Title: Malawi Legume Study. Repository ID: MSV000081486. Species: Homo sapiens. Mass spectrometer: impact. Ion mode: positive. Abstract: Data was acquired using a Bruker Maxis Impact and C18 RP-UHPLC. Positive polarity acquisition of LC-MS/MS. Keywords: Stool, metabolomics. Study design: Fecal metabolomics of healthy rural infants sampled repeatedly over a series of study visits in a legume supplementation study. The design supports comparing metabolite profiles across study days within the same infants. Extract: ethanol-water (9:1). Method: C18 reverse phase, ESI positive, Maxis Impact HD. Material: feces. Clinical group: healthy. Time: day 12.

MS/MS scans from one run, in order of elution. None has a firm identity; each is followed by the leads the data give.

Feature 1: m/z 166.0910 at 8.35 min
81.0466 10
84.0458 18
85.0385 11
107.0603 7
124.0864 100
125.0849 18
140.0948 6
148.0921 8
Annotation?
Unassigned.

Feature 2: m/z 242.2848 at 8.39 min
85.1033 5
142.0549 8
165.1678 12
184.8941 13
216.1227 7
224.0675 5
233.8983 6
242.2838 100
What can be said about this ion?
Tentative composition C16H36N+.

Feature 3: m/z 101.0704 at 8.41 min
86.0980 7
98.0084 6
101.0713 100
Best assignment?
Tentative composition C4H9N2O+. A better scan would help confirm this.

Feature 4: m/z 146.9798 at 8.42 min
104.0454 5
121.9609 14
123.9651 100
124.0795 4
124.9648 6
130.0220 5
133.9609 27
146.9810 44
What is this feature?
Likely inorganic or metal-containing ion. (p = 0.80)

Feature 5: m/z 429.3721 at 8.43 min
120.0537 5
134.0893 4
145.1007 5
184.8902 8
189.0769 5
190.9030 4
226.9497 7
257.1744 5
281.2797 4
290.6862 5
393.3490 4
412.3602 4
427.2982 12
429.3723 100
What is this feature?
Tentative composition C29H49O2+. A better scan would help confirm this.

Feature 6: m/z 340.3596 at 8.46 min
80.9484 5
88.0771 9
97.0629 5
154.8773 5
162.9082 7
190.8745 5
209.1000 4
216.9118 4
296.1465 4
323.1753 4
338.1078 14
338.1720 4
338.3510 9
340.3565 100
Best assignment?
Tentative composition C22H46NO+. A better scan would help confirm this.

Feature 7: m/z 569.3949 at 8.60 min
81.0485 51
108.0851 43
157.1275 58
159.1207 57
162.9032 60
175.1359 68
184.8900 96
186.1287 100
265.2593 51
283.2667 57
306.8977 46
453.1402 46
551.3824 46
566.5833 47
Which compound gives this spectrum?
Tentative composition C34H53N2O5+. Much of the strong signal is not assigned to this ion.

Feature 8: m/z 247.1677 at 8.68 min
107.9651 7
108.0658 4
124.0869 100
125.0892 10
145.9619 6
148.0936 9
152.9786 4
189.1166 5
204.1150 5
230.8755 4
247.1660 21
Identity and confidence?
Tentative composition C16H23O2+. A better scan would help confirm this.

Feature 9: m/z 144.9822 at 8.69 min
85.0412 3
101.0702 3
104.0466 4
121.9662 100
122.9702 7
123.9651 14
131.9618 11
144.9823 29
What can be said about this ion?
Likely inorganic or metal-containing ion. (p = 0.80)

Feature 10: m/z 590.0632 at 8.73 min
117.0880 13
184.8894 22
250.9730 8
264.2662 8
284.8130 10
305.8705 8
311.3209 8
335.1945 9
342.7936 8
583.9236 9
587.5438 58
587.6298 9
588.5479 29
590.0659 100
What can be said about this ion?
Likely inorganic or metal-containing ion. A better scan would help confirm this. (p = 0.78)

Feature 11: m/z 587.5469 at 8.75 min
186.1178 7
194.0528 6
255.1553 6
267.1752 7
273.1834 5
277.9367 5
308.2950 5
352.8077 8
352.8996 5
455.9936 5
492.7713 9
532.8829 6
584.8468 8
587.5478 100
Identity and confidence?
Tentative composition C36H72N2NaO2+. Another ion of the same compound would help confirm this.

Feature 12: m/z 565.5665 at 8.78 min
101.0652 9
281.2946 22 C18H37N2+
282.2795 80 C18H36NO+
282.3238 7
283.2818 22
284.2956 10 C18H38NO+
309.3256 20 C20H41N2+
310.2481 12
310.3084 100 C20H40NO+
311.3119 19
327.3420 19
498.3830 8
563.3702 18
565.5716 83 precursor
What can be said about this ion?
Tentative composition C36H73N2O2+. (p = 0.82).
Ranked candidates for C36H72N2O2 [M+H]+: N-[2-(hexadecanoylamino)ethyl]octadecanamide, CCCCCCCCCCCCCCCCCC(=O)NCCNC(=O)CCCCCCCCCCCCCCC (0.19) | N-[4-(hexadecanoylamino)butyl]hexadecanamide, CCCCCCCCCCCCCCCC(=O)NCCCCNC(=O)CCCCCCCCCCCCCCC (0.13) | something else (0.68)

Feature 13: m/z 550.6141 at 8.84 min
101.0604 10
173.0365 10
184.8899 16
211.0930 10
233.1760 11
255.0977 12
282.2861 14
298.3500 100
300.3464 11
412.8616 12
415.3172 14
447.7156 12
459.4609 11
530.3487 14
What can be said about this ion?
By mass alone: 101.0604 C5H9O2+.

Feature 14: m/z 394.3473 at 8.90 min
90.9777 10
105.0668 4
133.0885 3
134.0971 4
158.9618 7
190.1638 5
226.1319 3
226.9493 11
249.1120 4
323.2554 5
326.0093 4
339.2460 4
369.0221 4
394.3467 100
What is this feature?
Composition C28H44N+; not identified further. A better scan would help confirm this.

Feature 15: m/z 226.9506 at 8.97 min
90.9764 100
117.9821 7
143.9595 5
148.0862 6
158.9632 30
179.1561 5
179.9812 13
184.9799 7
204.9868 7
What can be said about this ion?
Likely salt cluster ion: C3HO4F3Na3+. A better scan would help confirm this. (p = 0.87)

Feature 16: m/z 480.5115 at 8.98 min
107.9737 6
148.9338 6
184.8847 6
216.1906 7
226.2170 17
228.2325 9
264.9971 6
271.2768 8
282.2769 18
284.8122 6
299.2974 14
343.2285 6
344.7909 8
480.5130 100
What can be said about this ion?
Tentative composition C32H66NO+. A better scan would help confirm this.

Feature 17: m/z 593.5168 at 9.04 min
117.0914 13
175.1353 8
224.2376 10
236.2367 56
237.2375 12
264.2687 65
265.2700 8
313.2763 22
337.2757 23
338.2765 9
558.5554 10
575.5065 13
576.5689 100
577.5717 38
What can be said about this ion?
Composition C37H69O5+; not identified further. A better scan would help confirm this. Much of the strong signal is not assigned to this ion.

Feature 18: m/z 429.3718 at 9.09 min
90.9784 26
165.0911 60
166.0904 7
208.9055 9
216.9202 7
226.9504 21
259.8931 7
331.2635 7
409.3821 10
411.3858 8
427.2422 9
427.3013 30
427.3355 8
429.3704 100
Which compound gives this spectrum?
Composition C29H49O2+; not identified further. A better scan would help confirm this.

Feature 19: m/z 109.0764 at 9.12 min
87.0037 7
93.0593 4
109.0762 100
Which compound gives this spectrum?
Tentative composition C6H9N2+. A better scan would help confirm this.

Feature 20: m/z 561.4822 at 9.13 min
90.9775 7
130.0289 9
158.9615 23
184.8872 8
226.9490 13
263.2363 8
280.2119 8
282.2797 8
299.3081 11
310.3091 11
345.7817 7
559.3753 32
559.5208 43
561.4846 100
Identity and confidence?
Tentative composition C34H66NaO4+. Another ion of the same compound would help confirm this.

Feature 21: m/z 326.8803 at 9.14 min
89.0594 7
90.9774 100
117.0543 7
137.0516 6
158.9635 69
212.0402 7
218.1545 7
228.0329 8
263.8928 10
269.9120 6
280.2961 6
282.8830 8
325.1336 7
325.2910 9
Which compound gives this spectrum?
Likely inorganic or metal-containing ion. A better scan would help confirm this. (p = 0.69)

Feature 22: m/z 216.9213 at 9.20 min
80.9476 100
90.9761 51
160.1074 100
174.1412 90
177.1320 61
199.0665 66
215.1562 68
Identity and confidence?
Likely salt cluster ion: C2O2ClF3Na3+. A better scan would help confirm this. (p = 0.94)

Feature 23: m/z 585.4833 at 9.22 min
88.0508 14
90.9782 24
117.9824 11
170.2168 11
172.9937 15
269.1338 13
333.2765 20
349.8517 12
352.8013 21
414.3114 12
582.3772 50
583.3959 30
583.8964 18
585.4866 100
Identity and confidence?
Tentative composition C38H65O4+. A better scan would help confirm this. Much of the strong signal is not assigned to this ion.

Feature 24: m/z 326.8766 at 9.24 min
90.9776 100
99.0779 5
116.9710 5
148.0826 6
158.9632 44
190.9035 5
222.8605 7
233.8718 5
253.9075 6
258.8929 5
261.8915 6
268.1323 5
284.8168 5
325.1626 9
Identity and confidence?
Likely inorganic or metal-containing ion. (p = 0.80)

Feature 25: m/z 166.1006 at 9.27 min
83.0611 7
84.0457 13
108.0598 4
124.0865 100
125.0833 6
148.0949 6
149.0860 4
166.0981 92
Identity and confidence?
By mass alone: 84.0457 C4H6NO+.

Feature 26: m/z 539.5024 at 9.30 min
121.1008 12 C9H13+
127.1150 10
167.1798 10 C12H23+
177.1683 9
247.2471 18
255.0729 8
265.2545 35 C18H33O+
282.2838 23
311.2933 100 C20H39O2+
312.3011 13
313.2991 8
524.4999 10
537.4500 9
537.5408 20
Annotation?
Tentative composition C34H67O4+. (p = 0.83)

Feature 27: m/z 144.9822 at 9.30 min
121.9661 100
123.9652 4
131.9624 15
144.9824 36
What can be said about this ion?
Likely inorganic or metal-containing ion. (p = 0.80)

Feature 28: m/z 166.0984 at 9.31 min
80.9372 3
81.0443 4 C4H5N2+
83.0255 6
84.0441 4 C4H6NO+
123.0790 3
124.0877 89 C6H10N3+
125.0881 5
126.0637 6
127.9720 4
137.0895 4
138.1045 5
148.0831 7
166.0975 100 precursor
Identity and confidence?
Tentative composition C8H12N3O+. A better scan would help confirm this. (p = 0.70)

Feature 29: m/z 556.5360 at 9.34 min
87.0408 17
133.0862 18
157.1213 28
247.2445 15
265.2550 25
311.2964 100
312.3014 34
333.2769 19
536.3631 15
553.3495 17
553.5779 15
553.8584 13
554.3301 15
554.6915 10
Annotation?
No confident match or formula.
